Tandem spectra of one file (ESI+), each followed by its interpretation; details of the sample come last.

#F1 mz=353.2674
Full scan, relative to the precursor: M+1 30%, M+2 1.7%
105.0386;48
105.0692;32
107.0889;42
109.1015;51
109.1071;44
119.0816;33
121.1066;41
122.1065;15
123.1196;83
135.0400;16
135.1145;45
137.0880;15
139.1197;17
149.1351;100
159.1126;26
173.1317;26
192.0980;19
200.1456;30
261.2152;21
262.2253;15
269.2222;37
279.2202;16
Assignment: Best ion formula, uncertain: C21H37O4+. Much of the strong signal is not assigned to this ion. Eluted at 92 s. Energy setting: 20.

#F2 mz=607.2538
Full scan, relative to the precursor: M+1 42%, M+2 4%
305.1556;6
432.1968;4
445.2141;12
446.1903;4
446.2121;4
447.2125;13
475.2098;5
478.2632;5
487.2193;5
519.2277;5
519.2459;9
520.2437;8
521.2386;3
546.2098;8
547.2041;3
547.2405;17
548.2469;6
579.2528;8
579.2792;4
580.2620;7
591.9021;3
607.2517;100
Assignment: Best ion formula, uncertain: C35H35N4O6+. This spectrum alone may not be enough to confirm it. Eluted at 95 s. Energy setting: 20.

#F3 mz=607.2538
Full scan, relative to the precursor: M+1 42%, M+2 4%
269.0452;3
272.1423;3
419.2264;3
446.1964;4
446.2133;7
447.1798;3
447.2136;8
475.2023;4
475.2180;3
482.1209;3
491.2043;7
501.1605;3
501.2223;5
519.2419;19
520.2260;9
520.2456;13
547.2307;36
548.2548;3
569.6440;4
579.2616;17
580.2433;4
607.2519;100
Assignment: Best ion formula, uncertain: C35H35N4O6+. This spectrum alone may not be enough to confirm it. Confidence 0.63. Eluted at 95 s. Energy setting: 20.
Peaks:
- m/z 272.1423 C20H18N+
- m/z 446.1964 C27H28NO5+
- m/z 446.2133 C31H28NO2+
- m/z 447.2136 C26H29N3O4+•
- m/z 475.2023 C31H27N2O3+
- m/z 491.2043 C27H29N3O6+•
- m/z 519.2419 C32H31N4O3+ (loss of C3H4O3)
- m/z 547.2307 C33H31N4O4+ (loss of C2H4O2)
- m/z 548.2548 C34H34N3O4+ (loss of CHNO2)
- m/z 579.2616 C34H35N4O5+ (loss of CO)
- m/z 580.2433 C34H34N3O6+ (loss of HCN)
- m/z 607.2519 C35H35N4O6+ precursor

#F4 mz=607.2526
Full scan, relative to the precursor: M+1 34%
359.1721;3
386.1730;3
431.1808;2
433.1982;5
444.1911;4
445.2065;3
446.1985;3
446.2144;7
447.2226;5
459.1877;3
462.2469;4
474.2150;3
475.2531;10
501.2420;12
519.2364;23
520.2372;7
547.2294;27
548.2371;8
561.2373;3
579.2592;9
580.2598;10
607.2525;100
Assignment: Mass differences fit CO to 579.2592, C2H4O2 to 547.2294. Eluted at 96 s. Energy setting: 20.

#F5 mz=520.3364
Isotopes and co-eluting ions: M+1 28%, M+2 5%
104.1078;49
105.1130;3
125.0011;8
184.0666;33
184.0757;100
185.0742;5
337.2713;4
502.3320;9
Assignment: Probably LPC 18:2, C26H50NO7P, as [M+H]+. Confidence 0.75. Eluted at 102 s. Energy setting: 20.
Peaks:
- m/z 104.1078 C5H14NO+
- m/z 184.0757 C12H10NO+
- m/z 502.3320 C26H49NO6P+ (loss of H2O)

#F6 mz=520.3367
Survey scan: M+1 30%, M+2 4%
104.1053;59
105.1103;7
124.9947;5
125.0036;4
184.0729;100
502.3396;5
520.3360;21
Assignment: C26H51NO7P+; most likely C26H50NO7P as [M+H]+. No structure assigned. Likely class: Glycerophospholipids. Confidence 0.95. Eluted at 103 s. Energy setting: 20.
Peaks:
- m/z 184.0729 C5H15NO4P+
- m/z 520.3360 C26H51NO7P+ precursor

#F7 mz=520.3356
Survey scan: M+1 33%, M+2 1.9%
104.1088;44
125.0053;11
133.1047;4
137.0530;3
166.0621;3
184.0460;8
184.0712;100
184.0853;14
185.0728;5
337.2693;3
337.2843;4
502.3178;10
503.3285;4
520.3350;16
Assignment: The ion is C26H51NO7P+. A better scan would help confirm this. Eluted at 105 s. Energy setting: 20.

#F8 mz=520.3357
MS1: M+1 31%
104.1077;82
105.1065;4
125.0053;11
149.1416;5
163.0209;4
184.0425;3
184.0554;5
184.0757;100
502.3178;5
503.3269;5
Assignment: C26H51NO7P+; most likely C26H50NO7P as [M+H]+. No structure assigned. Likely class: Glycerophospholipids. Confidence 0.81. Eluted at 106 s. Energy setting: 20.
Peaks:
- m/z 104.1077 C5H14NO+
- m/z 184.0757 C12H10NO+

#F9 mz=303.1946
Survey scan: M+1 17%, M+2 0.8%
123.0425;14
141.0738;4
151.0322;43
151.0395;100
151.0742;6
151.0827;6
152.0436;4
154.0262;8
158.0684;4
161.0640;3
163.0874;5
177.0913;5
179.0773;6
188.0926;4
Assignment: Best ion formula, uncertain: C19H27O3+. Confidence 0.80. Eluted at 107 s. Energy setting: 20.
Peaks:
- m/z 151.0395 C8H7O3+
- m/z 177.0913 C11H13O2+

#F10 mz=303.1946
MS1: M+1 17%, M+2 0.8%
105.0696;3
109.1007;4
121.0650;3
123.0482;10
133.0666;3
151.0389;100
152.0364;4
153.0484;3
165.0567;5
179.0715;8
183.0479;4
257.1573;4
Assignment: Best ion formula, uncertain: C19H27O3+. A better scan would help confirm this. Confidence 0.70. Eluted at 108 s. Energy setting: 20.
Peaks:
- m/z 151.0389 C8H7O3+

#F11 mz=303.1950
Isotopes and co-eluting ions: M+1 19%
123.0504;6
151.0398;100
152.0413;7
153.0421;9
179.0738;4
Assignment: Best ion formula, uncertain: C19H27O3+. A better scan would help confirm this. Confidence 0.70. Eluted at 108 s. Energy setting: 20.
Peaks:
- m/z 151.0398 C8H7O3+

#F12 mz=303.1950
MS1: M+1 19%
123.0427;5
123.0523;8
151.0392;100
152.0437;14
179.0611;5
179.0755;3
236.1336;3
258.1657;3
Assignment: Best ion formula, uncertain: C19H27O3+. A better scan would help confirm this. Confidence 0.70. Eluted at 109 s. Energy setting: 20.
Peaks:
- m/z 151.0392 C8H7O3+

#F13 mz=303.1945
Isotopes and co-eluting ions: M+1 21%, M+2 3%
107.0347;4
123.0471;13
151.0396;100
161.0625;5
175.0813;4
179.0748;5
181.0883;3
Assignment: Best ion formula, uncertain: C19H27O3+. A better scan would help confirm this. Confidence 0.70. Eluted at 109 s. Energy setting: 20.
Peaks:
- m/z 151.0396 C8H7O3+

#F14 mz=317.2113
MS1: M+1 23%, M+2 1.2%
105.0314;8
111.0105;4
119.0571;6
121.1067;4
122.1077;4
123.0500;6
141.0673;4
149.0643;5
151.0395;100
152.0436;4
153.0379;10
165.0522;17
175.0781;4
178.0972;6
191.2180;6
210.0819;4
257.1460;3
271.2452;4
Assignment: Best ion formula, uncertain: C20H29O3+. A better scan would help confirm this. Confidence 0.79. Eluted at 110 s. Energy setting: 20.
Peaks:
- m/z 151.0395 C8H7O3+

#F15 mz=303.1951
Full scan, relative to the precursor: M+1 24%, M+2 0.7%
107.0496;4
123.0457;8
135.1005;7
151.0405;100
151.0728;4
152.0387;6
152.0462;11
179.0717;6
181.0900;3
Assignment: Best ion formula, uncertain: C19H27O3+. A better scan would help confirm this. Much of the strong signal is not assigned to this ion. Eluted at 110 s. Energy setting: 20.

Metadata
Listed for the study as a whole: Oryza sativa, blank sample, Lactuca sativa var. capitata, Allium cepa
MS platform: Waters Xevo G2 Q-Tof
This injection: tissue: leaf, stem; organism: Lindera praecox
Data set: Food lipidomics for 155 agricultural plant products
